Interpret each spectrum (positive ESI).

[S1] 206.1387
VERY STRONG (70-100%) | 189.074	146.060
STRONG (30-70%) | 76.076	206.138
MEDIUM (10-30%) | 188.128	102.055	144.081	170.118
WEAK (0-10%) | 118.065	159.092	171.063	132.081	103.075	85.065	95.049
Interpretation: The ion is C9H20NO4+. Some main peaks are unassigned, so the spectrum may be mixed. Eluted at 116 s.

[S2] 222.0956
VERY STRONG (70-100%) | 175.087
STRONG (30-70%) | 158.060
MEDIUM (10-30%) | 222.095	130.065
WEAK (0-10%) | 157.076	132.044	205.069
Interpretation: [M+H]+ of C11H12N2O3; best candidate, uncertain: Oxindolylalanine, NC(CC1C(=O)Nc2ccccc21)C(=O)O. The selected precursor is its M+1 isotope peak. Eluted at 117 s.

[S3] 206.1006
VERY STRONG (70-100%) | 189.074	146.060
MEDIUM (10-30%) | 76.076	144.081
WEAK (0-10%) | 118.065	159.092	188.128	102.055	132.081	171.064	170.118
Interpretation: Ion C12H16NS+, likely [M+H]+ of C12H15NS; structure open. Eluted at 117 s.
Peak assignments: m/z 118.065 C8H8N+ loss of C4H8S | m/z 132.081 C9H10N+ loss of C3H6S | m/z 144.081 C10H10N+ loss of C2H6S | m/z 189.074 C12H13S+ loss of NH3

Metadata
Source given for the study: environmental samples
MS platform: Q Exactive
Study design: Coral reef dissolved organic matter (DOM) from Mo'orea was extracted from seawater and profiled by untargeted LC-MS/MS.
Material: seawater DOM (PPL extract)
Setting: coral reef, Mo'orea
Method: Q Exactive LC-MS/MS, PPL extract
Title: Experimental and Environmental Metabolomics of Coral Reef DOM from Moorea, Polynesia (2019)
